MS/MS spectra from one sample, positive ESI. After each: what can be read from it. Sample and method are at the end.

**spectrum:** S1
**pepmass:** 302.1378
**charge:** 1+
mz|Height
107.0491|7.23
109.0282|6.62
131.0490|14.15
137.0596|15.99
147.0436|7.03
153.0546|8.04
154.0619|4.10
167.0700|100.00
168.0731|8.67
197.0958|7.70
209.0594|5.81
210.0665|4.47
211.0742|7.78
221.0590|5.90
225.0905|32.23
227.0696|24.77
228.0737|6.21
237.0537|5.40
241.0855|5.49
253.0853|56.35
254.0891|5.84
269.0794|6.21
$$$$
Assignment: Best ion formula, uncertain: C17H20NO4+. Estimated probability 0.80. Eluted at 10.7 min.
Annotated peaks: 107.0491 C7H7O+; 109.0282 C6H5O2+; 131.0490 C9H7O+; 137.0596 C8H9O2+; 147.0436 C9H7O2+; 153.0546 C8H9O3+; 167.0700 C9H11O3+; 197.0958 C14H13O+; 209.0594 C14H9O2+ (loss of C3H11NO2); 211.0742 C14H11O2+ (loss of C3H9NO2); 221.0590 C15H9O2+ (loss of C2H11NO2); 225.0905 C15H13O2+ (loss of C2H7NO2); 227.0696 C14H11O3+ (loss of C3H9NO); 241.0855 C15H13O3+ (loss of C2H7NO); 253.0853 C16H13O3+ (loss of CH7NO)

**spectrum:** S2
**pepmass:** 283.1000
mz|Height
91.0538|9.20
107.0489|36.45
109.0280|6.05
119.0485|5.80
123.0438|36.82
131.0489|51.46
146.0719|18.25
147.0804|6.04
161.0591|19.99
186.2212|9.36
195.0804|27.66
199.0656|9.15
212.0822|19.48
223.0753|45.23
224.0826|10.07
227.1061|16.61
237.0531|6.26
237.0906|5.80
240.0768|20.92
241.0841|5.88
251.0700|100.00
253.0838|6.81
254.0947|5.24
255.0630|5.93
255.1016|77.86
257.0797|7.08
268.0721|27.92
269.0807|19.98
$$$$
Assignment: Best ion formula, uncertain: C17H15O4+. A better scan would help confirm this. Estimated probability 0.58. Eluted at 10.7 min.
Annotated peaks: 91.0538 C7H7+; 107.0489 C7H7O+; 109.0280 C6H5O2+; 119.0485 C8H7O+; 123.0438 C7H7O2+; 131.0489 C9H7O+; 147.0804 C10H11O+; 161.0591 C10H9O2+; 195.0804 C14H11O+ (loss of C3H4O3); 223.0753 C15H11O2+ (loss of C2H4O2); 227.1061 C15H15O2+ (loss of C2O2); 237.0531 C15H9O3+ (loss of C2H6O); 237.0906 C16H13O2+ (loss of CH2O2); 241.0841 C15H13O3+ (loss of C2H2O); 251.0700 C16H11O3+ (loss of CH4O); 253.0838 C16H13O3+ (loss of CH2O); 255.0630 C15H11O4+ (loss of C2H4); 255.1016 C16H15O3+ (loss of CO); 257.0797 C15H13O4+ (loss of C2H2); 269.0807 C16H13O4+ (loss of CH2)
Chance of each structure for C17H14O4 [M+H]+: Castillene E, O=C(c1ccc2occc2c1O)C(O)Cc1ccccc1 (0.17); not listed (0.83)

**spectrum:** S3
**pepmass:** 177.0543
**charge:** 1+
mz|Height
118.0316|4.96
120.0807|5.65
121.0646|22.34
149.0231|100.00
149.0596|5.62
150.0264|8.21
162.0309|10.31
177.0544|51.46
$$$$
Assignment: Best ion formula, uncertain: C10H9O3+. Possibly formed in the source. Estimated probability 0.82. Eluted at 10.7 min.
Annotated peaks: 121.0646 C8H9O+ (loss of C2O2); 149.0231 C8H5O3+ (loss of C2H4); 149.0596 C9H9O2+ (loss of CO); 177.0544 precursor

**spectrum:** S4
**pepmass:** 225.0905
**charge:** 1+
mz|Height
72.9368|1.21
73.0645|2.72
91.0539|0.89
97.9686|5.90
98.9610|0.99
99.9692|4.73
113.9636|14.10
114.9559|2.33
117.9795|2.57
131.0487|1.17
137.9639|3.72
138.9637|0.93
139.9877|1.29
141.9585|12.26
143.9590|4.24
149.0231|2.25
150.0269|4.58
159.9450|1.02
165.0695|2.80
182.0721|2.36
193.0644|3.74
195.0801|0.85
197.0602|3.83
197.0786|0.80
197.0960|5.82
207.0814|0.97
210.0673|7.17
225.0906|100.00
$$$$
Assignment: Best ion formula, uncertain: C15H13O2+. A better scan would help confirm this. Eluted at 10.7 min.

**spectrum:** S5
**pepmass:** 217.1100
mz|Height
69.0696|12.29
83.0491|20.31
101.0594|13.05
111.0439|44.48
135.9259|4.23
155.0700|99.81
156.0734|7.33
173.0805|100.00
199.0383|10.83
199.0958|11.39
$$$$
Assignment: [M+H]+ of C10H16O5; best candidate, uncertain: Lactone G (AA-DEG), O=C1CCCCC(=O)OCCOCCO1. Estimated probability 0.66. Eluted at 10.8 min.
Annotated peaks: 69.0696 C5H9+; 83.0491 C5H7O+; 101.0594 C5H9O2+; 111.0439 C6H7O2+; 155.0700 C8H11O3+ (loss of C2H6O2); 173.0805 C8H13O4+ (loss of C2H4O); 199.0958 C10H15O4+ (loss of H2O)
Chance of each structure: Lactone G (AA-DEG), O=C1CCCCC(=O)OCCOCCO1 as [M+H]+ (0.66); bis(2-hydroxyethyl) hexanedioate, O=C(CCCCC(=O)OCCO)OCCO as [M+H-H2O]+ (0.07); 6-[2-(2-hydroxyethoxy)ethoxy]-6-oxohexanoic acid, O=C(O)CCCCC(=O)OCCOCCO as [M+H-H2O]+ (0.06); not listed (0.21)

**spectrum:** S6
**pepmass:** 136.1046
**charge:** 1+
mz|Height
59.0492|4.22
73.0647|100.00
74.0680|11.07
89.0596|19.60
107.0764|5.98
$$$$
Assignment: [M+H]+ of C6H14O3; best candidate, uncertain: 2-(2-Ethoxyethoxy)ethanol, CCOCCOCCO. The selected precursor is its M+1 isotope peak. Estimated probability 0.55. Eluted at 10.8 min.

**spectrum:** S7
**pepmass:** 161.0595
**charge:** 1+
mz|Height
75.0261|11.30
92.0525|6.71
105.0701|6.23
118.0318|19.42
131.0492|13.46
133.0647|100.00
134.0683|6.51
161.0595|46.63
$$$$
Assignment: Ion C10H9O2+, likely [M+H]+ of C10H8O2; structure open. Estimated probability 0.81. Eluted at 10.8 min.
Annotated peaks: 105.0701 C8H9+ (loss of C2O2); 131.0492 C9H7O+ (loss of CH2O); 133.0647 C9H9O+ (loss of CO); 161.0595 precursor
Chance of each structure for C10H8O2 [M+H]+: 4-Methylcoumarin, Cc1cc(=O)oc2ccccc12 (0.30); 6-methylcyclopenta[c]pyran-7-carbaldehyde, Cc1cc2ccocc-2c1C=O (0.08); 2-methyl-1H-indene-4,7-dione, CC1=CC2=C(C1)C(=O)C=CC2=O (0.05); not listed (0.57)

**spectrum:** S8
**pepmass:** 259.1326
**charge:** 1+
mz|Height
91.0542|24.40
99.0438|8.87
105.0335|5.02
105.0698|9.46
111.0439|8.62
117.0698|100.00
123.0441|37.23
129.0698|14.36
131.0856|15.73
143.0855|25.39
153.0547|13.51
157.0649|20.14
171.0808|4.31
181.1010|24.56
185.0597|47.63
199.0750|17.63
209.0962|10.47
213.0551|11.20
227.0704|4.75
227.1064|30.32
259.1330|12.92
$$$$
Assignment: Best ion formula, uncertain: C16H19O3+. Estimated probability 0.84. Eluted at 10.8 min.
Annotated peaks: 91.0542 C7H7+; 99.0438 C5H7O2+; 105.0335 C7H5O+; 105.0698 C8H9+; 111.0439 C6H7O2+; 117.0698 C9H9+; 123.0441 C7H7O2+; 129.0698 C10H9+; 131.0856 C10H11+; 143.0855 C11H11+; 153.0547 C8H9O3+; 157.0649 C11H9O+; 171.0808 C12H11O+ (loss of C4H8O2); 181.1010 C14H13+ (loss of C2H6O3); 185.0597 C12H9O2+ (loss of C4H10O); 199.0750 C13H11O2+ (loss of C3H8O); 209.0962 C15H13O+ (loss of CH6O2); 227.1064 C15H15O2+ (loss of CH4O); 259.1330 precursor

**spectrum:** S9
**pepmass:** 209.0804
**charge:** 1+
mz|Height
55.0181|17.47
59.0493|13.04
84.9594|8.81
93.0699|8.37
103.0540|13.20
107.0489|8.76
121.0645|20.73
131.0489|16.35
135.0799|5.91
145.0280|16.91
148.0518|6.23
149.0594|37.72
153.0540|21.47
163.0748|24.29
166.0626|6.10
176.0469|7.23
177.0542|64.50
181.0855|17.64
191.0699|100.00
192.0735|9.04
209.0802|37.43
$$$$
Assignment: [M+H]+ of C11H12O4; best candidate, uncertain: Sinapaldehyde, COc1cc(C=CC=O)cc(OC)c1O. Class: Phenols. Estimated probability 0.59. Eluted at 10.9 min.
Annotated peaks: 55.0181 C3H3O+; 59.0493 C3H7O+; 93.0699 C7H9+; 103.0540 C8H7+; 107.0489 C7H7O+; 121.0645 C8H9O+ (loss of C3H4O3); 131.0489 C9H7O+ (loss of C2H6O3); 135.0799 C9H11O+ (loss of C2H2O3); 145.0280 C9H5O2+ (loss of C2H8O2); 149.0594 C9H9O2+ (loss of C2H4O2); 153.0540 C8H9O3+ (loss of C3H4O); 163.0748 C10H11O2+ (loss of CH2O2); 177.0542 C10H9O3+ (loss of CH4O); 181.0855 C10H13O3+ (loss of CO); 191.0699 C11H11O3+ (loss of H2O); 209.0802 precursor
Chance of each structure for C11H12O4 [M+H]+: Sinapaldehyde, COc1cc(C=CC=O)cc(OC)c1O (0.59); not listed (0.41)

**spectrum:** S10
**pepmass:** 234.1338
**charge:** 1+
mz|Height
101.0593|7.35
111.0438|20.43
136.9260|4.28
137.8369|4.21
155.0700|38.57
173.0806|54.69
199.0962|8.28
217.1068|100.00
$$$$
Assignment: [M+NH4]+ of C10H16O5, probably Lactone G (AA-DEG), O=C1CCCCC(=O)OCCOCCO1. Estimated probability 0.84. Eluted at 10.9 min.
Annotated peaks: 101.0593 C5H9O2+; 111.0438 C6H7O2+; 155.0700 C8H11O3+ (loss of C2H9NO2); 173.0806 C8H13O4+ (loss of C2H7NO); 199.0962 C10H15O4+ (loss of H2O + NH3); 217.1068 C10H17O5+ (loss of NH3)
Chance of each structure for C10H16O5 [M+NH4]+: Lactone G (AA-DEG), O=C1CCCCC(=O)OCCOCCO1 (0.84); not listed (0.16)

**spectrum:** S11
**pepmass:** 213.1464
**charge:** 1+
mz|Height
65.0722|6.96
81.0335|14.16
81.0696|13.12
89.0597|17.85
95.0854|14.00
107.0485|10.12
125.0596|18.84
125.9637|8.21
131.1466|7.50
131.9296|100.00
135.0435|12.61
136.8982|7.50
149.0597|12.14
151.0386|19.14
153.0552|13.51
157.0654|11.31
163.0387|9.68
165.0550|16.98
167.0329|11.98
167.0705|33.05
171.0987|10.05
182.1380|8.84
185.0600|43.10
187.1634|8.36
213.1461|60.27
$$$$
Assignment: Composition C10H22NaO3+; not identified further. This ion alone may not settle the call. Eluted at 10.9 min.

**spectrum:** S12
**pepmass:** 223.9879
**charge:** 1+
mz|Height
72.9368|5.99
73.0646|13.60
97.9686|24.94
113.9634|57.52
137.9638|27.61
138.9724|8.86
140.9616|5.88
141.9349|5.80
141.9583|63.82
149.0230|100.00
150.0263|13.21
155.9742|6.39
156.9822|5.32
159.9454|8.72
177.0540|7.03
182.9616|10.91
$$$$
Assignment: Reads as inorganic or metal-containing ion. Estimated probability 0.80. Eluted at 10.9 min.

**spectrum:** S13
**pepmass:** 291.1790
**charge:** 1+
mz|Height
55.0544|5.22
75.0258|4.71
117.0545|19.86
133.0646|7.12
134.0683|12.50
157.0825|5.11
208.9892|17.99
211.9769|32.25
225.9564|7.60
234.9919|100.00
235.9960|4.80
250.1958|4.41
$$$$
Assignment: Best ion formula, uncertain: C14H27O6+. A better scan would help confirm this. Much of the strong signal is not assigned to this ion. Eluted at 10.9 min.

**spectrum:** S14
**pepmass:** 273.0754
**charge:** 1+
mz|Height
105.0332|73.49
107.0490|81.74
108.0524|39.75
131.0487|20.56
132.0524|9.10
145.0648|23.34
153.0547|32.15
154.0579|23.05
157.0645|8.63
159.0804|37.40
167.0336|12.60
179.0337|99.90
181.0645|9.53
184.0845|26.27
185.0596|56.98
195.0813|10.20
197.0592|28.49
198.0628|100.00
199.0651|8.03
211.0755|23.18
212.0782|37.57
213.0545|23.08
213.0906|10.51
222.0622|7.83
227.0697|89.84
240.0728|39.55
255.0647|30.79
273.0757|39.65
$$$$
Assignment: Composition C15H13O5+; not identified further. Estimated probability 0.97. Eluted at 11.0 min.
Annotated peaks: 105.0332 C7H5O+; 107.0490 C7H7O+; 131.0487 C9H7O+; 145.0648 C10H9O+; 153.0547 C8H9O3+; 157.0645 C11H9O+; 159.0804 C11H11O+; 167.0336 C8H7O4+; 179.0337 C9H7O4+ (loss of C6H6O); 181.0645 C13H9O+ (loss of C2H4O4); 185.0596 C12H9O2+ (loss of C3H4O3); 195.0813 C14H11O+ (loss of CH2O4); 197.0592 C13H9O2+ (loss of C2H4O3); 211.0755 C14H11O2+ (loss of CH2O3); 213.0545 C13H9O3+ (loss of C2H4O2); 227.0697 C14H11O3+ (loss of CH2O2); 255.0647 C15H11O4+ (loss of H2O); 273.0757 precursor
Chance of each structure for C15H12O5 [M+H]+: Protosappanin A, O=C1COc2cc(O)ccc2-c2cc(O)c(O)cc2C1 (0.10); not listed (0.90)

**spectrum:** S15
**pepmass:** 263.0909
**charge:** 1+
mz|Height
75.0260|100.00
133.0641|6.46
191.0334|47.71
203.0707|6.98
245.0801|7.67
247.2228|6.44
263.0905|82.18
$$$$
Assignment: Ion C14H15O5+, likely [M+H]+ of C14H14O5; structure open. Eluted at 11.0 min.

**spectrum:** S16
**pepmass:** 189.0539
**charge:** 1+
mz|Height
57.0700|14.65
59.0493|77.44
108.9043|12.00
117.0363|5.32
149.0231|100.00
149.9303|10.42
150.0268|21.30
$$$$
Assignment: Best ion formula, uncertain: C9H10NaO3+. This ion alone may not settle the call. Eluted at 11.3 min.

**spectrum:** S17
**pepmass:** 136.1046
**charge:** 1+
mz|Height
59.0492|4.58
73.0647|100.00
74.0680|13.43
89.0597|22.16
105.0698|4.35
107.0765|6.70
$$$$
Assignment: [M+H]+ of C6H14O3; best candidate, uncertain: 2-(2-Ethoxyethoxy)ethanol, CCOCCOCCO. Class: Organooxygen compounds. The selected precursor is its M+1 isotope peak. Estimated probability 0.67. Eluted at 11.3 min.

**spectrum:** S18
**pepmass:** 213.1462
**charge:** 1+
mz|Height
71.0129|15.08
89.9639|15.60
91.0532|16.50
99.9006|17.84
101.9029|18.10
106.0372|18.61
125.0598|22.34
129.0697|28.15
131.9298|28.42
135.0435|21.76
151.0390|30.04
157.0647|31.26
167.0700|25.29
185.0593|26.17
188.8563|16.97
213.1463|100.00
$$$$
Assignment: Composition C10H22NaO3+; not identified further. This ion alone may not settle the call. Eluted at 11.4 min.

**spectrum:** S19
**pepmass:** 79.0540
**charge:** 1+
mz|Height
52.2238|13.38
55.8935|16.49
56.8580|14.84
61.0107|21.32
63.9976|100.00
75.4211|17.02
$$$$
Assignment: Composition C6H7+; not identified further. Possibly formed in the source. Much of the strong signal is not assigned to this ion. Eluted at 11.4 min.

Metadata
Listed for the study as a whole: Bacteria, Fungi
Instrument: Q Exactive Plus
Sample: material: wood shavings extract; extract: 50% methanol soak; method: reverse phase LC-MS/MS, Q Exactive Plus
Title: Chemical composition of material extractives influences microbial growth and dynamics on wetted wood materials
